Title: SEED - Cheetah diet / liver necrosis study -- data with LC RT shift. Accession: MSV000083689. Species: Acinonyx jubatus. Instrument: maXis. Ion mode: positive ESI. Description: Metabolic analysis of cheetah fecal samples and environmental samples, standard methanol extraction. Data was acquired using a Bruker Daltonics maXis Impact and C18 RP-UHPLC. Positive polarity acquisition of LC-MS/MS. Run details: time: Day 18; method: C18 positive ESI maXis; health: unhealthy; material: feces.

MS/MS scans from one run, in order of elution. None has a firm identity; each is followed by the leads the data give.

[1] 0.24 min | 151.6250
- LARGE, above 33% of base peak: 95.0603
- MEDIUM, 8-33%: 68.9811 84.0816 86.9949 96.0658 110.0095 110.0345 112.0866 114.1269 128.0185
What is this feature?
No formula scored well. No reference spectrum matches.

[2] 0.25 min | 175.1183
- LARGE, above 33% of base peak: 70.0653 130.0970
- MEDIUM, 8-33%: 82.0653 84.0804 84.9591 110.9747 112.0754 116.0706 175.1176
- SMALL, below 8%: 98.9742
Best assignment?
Precursor loses CH3NO to 130.0970. Likely Arginine, NC(N)=NCCCC(N)C(=O)O (C6H14N4O2, [M+H]+). Estimated probability 0.79.
Candidates for C6H14N4O2 [M+H]+, with the chance of each: Arginine, NC(N)=NCCCC(N)C(=O)O 79%; other 21%

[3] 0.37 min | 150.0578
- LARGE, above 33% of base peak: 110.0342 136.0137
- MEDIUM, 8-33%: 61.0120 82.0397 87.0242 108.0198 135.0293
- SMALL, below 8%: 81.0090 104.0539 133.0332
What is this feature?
Best ion formula, uncertain: C5H12NO2S+. Some main peaks are unassigned, so the spectrum may be mixed.

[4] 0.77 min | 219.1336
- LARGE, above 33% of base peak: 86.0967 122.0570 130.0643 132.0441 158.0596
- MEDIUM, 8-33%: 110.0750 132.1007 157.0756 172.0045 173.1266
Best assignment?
Tentatively Serylleucine, CC(C)CC(NC(=O)C(N)CO)C(=O)O or a related isomer (C9H18N2O4, [M+H]+). Likely class: Carboxylic acids and derivatives. Estimated probability 0.54.
Candidates for C9H18N2O4 [M+H]+, with the chance of each: Serylleucine, CC(C)CC(NC(=O)C(N)CO)C(=O)O 16%; Ser-Ile, CCC(C)C(NC(=O)C(N)CO)C(=O)O 4%; other 80%

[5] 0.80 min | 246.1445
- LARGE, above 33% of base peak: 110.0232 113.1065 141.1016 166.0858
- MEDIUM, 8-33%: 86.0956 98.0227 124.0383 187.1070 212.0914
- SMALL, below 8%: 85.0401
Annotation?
Tentatively Asn-Leu, CC(C)CC(NC(=O)C(N)CC(N)=O)C(=O)O or a related isomer (C10H19N3O4, [M+H]+). Likely class: Carboxylic acids and derivatives. Estimated probability 0.65.
Candidates for C10H19N3O4 [M+H]+, with the chance of each: Asn-Leu, CC(C)CC(NC(=O)C(N)CC(N)=O)C(=O)O 65%; Asparaginyl-Isoleucine, CCC(C)C(NC(=O)C(N)CC(N)=O)C(=O)O 4%; other 31%

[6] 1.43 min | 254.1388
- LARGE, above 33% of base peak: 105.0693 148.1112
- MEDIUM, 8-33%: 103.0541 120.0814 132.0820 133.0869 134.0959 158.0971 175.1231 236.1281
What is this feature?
Precursor loses H2O to 236.1281. Likely formula C13H19NO4 ([M+H]+, ion C13H20NO4+). Estimated probability 0.85.

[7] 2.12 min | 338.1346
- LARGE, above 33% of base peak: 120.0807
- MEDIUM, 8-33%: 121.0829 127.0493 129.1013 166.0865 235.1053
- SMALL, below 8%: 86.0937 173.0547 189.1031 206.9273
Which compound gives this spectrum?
Tentatively Gly-Asp-Phe, NCC(=O)NC(CC(=O)O)C(=O)NC(Cc1ccccc1)C(=O)O or a related isomer (C15H19N3O6, [M+H]+). Estimated probability 0.52.
Candidates for C15H19N3O6 [M+H]+, with the chance of each: Gly-Asp-Phe, NCC(=O)NC(CC(=O)O)C(=O)NC(Cc1ccccc1)C(=O)O 33%; other 67%

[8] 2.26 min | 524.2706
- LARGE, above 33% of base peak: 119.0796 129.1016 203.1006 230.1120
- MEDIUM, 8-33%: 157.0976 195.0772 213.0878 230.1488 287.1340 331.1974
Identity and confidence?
No formula scored well. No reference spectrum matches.

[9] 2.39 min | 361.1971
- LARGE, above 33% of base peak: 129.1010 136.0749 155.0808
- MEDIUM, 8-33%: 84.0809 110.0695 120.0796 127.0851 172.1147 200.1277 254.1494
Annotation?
Fragments with one fitting formula: 120.0796 C8H10N+, 84.0809 C5H10N+. Often a marker: 84.0809 (lysine or pipecolate immonium); isomers are possible. Tentative formulas, best first: C16H29N2O7+ 0.31. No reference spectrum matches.

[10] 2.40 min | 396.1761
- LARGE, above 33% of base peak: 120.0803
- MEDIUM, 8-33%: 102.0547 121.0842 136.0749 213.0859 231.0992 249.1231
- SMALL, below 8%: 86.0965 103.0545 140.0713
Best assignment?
Tentatively Phe-Glu-Thr, CC(O)C(NC(=O)C(CCC(=O)O)NC(=O)C(N)Cc1ccccc1)C(=O)O or a related isomer (C18H25N3O7, [M+H]+). Estimated probability 0.52.
Candidates for C18H25N3O7 [M+H]+, with the chance of each: Phe-Glu-Thr, CC(O)C(NC(=O)C(CCC(=O)O)NC(=O)C(N)Cc1ccccc1)C(=O)O 40%; Glu-Phe-Thr, CC(O)C(NC(=O)C(Cc1ccccc1)NC(=O)C(N)CCC(=O)O)C(=O)O 20%; other 40%

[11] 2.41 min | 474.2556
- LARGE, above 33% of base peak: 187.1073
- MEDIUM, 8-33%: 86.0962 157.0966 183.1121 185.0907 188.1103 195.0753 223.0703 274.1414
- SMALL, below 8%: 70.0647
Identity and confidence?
Fragments with one fitting formula: 86.0962 C5H12N+, 70.0647 C4H8N+. No formula scored well. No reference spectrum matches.

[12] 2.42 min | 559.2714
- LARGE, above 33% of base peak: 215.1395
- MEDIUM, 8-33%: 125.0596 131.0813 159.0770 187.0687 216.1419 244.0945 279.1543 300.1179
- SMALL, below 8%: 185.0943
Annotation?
Likely formula C23H38N6O10 ([M+H]+, ion C23H39N6O10+). A better scan would help confirm this. Estimated probability 0.75.

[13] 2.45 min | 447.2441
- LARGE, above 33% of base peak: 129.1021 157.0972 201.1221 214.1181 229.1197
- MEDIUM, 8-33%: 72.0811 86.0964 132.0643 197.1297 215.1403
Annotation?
Fragments with one fitting formula: 132.0643 C5H10NO3+, 129.1021 C6H13N2O+, 86.0964 C5H12N+, 72.0811 C4H10N+. Often a marker: 86.0964 (leucine or isoleucine immonium); isomers are possible. No formula scored well. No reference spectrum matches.

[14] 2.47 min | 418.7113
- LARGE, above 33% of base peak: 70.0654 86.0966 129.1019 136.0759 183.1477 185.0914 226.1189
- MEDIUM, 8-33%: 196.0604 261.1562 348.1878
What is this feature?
Fragments with one fitting formula: 136.0759 C8H10NO+, 86.0966 C5H12N+, 70.0654 C4H8N+. Often a marker: 136.0759 (tyrosine immonium), 86.0966 (leucine or isoleucine immonium), 70.0654 (proline immonium); isomers are possible. No formula scored well. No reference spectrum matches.

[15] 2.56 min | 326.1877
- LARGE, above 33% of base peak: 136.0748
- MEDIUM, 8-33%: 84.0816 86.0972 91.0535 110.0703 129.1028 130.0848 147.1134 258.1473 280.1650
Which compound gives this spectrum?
Fragments with one fitting formula: 129.1028 C6H13N2O+, 110.0703 C5H8N3+, 91.0535 C7H7+. Often a marker: 110.0703 (histidine immonium), 91.0535 (benzyl or tropylium); isomers are possible. No formula scored well. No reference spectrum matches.
